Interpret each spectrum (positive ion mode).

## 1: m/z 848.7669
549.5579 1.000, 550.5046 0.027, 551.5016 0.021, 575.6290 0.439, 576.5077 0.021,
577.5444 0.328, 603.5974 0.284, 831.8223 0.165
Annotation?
Ion formula probably C53H102NO6+. Retention time: 27.7 min.

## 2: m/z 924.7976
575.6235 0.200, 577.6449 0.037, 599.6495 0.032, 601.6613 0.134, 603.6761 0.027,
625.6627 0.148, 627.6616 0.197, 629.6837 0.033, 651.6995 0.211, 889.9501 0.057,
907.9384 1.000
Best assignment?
Ion formula probably C59H106NO6+. Some main peaks are unassigned, so the spectrum may be mixed. Retention time: 27.5 min.

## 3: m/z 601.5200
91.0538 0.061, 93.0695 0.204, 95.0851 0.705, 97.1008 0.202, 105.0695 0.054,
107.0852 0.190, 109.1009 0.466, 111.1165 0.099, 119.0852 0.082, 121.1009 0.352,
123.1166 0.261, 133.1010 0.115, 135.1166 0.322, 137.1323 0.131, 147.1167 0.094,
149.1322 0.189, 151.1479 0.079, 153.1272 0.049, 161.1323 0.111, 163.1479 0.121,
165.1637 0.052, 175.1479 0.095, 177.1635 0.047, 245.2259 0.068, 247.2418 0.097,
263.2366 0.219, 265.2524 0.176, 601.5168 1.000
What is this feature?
Likely formula C39H70O5 ([M+H-H2O]+, ion C39H69O4+). Estimated probability 0.85. Retention time: 27.4 min.
Peak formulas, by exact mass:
  m/z 91.0538 C7H7+
  m/z 93.0695 C7H9+
  m/z 95.0851 C7H11+
  m/z 97.1008 C7H13+
  m/z 105.0695 C8H9+
  m/z 107.0852 C8H11+
  m/z 109.1009 C8H13+
  m/z 111.1165 C8H15+
  m/z 119.0852 C9H11+
  m/z 121.1009 C9H13+
  m/z 123.1166 C9H15+
  m/z 133.1010 C10H13+
  m/z 135.1166 C10H15+
  m/z 137.1323 C10H17+
  m/z 147.1167 C11H15+
  m/z 149.1322 C11H17+
  m/z 151.1479 C11H19+
  m/z 153.1272 C10H17O+
  m/z 161.1323 C12H17+
  m/z 163.1479 C12H19+
  m/z 165.1637 C12H21+
  m/z 175.1479 C13H19+
  m/z 177.1635 C13H21+
  m/z 245.2259 C18H29+
  m/z 247.2418 C18H31+
  m/z 263.2366 C18H31O+
  m/z 265.2524 C18H33O+
  m/z 601.5168 precursor

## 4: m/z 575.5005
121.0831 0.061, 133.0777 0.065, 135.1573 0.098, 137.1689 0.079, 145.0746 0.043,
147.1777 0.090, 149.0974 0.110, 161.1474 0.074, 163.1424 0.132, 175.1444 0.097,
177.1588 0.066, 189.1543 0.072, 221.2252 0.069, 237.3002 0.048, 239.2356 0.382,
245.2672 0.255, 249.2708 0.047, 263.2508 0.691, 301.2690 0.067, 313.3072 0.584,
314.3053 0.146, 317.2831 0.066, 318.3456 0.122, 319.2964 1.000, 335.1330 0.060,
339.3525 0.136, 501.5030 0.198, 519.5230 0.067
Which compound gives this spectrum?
Ion formula probably C37H67O4+. This scan alone may not settle the call. Retention time: 27.5 min.

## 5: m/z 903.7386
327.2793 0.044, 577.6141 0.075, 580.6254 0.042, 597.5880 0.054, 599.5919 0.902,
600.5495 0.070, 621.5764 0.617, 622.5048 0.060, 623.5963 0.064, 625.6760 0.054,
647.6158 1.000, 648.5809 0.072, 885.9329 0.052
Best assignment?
Ion formula C57H100NaO6+; adduct and structure open. This scan alone may not settle the call. Retention time: 27.7 min.

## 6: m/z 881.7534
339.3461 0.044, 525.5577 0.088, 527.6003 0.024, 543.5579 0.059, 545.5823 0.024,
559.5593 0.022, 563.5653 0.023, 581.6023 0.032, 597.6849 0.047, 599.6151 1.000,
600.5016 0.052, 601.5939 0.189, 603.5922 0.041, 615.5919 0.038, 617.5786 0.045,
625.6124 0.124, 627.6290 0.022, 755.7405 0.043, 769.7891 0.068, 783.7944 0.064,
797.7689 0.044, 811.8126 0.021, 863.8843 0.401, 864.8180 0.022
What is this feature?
Ion formula probably C57H101O6+. This scan alone may not settle the call. Retention time: 27.4 min.

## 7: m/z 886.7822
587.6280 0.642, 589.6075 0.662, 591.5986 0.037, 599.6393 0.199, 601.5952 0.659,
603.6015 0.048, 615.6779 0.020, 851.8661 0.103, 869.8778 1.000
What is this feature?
Ion formula probably C56H104NO6+. Retention time: 27.5 min.

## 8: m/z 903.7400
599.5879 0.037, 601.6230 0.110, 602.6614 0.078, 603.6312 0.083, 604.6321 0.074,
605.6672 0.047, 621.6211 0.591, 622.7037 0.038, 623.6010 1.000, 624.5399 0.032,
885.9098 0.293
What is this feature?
Ion formula C57H100NaO6+; adduct and structure open. This scan alone may not settle the call. Retention time: 27.4 min.

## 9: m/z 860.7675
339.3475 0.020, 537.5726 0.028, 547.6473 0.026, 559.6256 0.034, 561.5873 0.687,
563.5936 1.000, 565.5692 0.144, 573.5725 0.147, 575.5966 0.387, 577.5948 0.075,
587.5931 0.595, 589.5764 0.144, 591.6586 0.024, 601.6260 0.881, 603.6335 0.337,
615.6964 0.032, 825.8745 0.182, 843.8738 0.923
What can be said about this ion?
Ion formula probably C54H102NO6+. This scan alone may not settle the call. Retention time: 27.7 min.

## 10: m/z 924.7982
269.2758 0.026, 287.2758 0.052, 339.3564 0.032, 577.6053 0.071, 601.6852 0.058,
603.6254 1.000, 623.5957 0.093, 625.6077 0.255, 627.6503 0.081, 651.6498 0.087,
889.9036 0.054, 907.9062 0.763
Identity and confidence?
Ion formula probably C59H106NO6+. This scan alone may not settle the call. Retention time: 27.7 min.

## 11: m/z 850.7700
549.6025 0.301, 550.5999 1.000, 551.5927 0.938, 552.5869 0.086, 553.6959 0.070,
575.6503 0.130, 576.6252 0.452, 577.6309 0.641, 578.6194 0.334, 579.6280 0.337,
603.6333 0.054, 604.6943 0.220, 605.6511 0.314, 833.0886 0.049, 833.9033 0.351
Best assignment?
Ion formula probably C53H102NO6+. What was isolated is the M+2 isotope of that ion. Retention time: 27.7 min.

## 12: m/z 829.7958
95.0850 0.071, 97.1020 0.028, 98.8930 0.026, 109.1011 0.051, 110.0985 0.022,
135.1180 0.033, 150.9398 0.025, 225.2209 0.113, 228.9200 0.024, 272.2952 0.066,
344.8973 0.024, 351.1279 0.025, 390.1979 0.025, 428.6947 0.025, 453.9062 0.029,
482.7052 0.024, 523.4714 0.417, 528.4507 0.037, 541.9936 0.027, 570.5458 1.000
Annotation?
Fragments with one fitting formula: 109.1011 C8H13+, 95.0850 C7H11+. Retention time: 27.7 min.

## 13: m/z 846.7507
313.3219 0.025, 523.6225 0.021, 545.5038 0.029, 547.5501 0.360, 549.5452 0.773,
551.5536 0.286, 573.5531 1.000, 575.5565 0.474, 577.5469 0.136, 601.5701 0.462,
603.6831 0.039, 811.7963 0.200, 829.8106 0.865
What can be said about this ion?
Ion formula probably C53H100NO6+. This scan alone may not settle the call. Retention time: 27.4 min.

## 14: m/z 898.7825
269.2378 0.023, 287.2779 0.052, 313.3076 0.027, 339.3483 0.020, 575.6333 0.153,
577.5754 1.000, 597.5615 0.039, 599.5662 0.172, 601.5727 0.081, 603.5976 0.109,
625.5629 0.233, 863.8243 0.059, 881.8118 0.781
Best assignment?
Ion formula probably C57H104NO6+. Retention time: 27.6 min.

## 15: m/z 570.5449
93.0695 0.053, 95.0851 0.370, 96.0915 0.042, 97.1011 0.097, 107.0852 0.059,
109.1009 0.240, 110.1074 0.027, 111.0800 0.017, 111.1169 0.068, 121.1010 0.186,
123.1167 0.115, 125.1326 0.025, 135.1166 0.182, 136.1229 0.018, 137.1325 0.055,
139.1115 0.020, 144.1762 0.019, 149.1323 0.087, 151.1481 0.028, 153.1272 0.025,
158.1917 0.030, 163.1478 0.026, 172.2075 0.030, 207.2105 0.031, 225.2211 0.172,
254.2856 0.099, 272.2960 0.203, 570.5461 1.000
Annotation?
Fragments with one fitting formula: 163.1478 C12H19+, 153.1272 C10H17O+, 151.1481 C11H19+, 149.1323 C11H17+, 139.1115 C9H15O+, 137.1325 C10H17+, 135.1166 C10H15+, 125.1326 C9H17+, 123.1167 C9H15+, 121.1010 C9H13+, 111.1169 C8H15+, 109.1009 C8H13+, 107.0852 C8H11+, 97.1011 C7H13+, 95.0851 C7H11+, 93.0695 C7H9+. Retention time: 27.7 min.

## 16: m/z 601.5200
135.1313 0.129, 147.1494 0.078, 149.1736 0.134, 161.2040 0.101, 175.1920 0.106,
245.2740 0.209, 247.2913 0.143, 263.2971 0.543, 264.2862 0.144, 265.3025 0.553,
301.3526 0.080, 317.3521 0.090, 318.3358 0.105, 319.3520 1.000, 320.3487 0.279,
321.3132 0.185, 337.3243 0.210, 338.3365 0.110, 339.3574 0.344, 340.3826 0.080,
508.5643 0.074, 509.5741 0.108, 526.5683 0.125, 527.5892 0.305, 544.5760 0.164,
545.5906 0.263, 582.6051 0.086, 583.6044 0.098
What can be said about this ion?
Fragments with one fitting formula: 147.1494 C7H19N2O+. Retention time: 27.4 min.

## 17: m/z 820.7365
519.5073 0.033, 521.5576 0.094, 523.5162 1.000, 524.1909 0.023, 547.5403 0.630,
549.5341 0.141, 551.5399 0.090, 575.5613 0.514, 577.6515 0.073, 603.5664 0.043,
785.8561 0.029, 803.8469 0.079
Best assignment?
Ion formula C51H98NO6+; adduct and structure open. This scan alone may not settle the call. Retention time: 27.4 min.

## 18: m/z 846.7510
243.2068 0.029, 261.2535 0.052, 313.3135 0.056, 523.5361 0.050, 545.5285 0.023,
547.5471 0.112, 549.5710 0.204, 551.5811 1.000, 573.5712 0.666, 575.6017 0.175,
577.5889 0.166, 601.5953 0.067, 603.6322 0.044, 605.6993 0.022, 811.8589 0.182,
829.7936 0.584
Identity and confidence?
Ion formula C53H100NO6+; adduct and structure open. This scan alone may not settle the call. Retention time: 27.6 min.

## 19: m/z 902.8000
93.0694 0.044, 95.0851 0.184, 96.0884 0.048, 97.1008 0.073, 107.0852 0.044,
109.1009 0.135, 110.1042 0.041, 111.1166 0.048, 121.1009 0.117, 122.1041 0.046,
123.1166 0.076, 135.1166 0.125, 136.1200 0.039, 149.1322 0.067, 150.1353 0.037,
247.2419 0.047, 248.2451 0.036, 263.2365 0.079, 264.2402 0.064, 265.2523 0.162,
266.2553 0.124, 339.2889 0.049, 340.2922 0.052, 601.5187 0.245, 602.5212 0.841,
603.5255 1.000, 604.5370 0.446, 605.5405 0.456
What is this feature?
Fragments with one fitting formula: 149.1322 C11H17+, 135.1166 C10H15+, 123.1166 C9H15+, 121.1009 C9H13+, 109.1009 C8H13+, 97.1008 C7H13+, 95.0851 C7H11+. Retention time: 27.7 min.

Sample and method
Organism: Homo sapiens
MS platform: LTQ Velos ETD
Study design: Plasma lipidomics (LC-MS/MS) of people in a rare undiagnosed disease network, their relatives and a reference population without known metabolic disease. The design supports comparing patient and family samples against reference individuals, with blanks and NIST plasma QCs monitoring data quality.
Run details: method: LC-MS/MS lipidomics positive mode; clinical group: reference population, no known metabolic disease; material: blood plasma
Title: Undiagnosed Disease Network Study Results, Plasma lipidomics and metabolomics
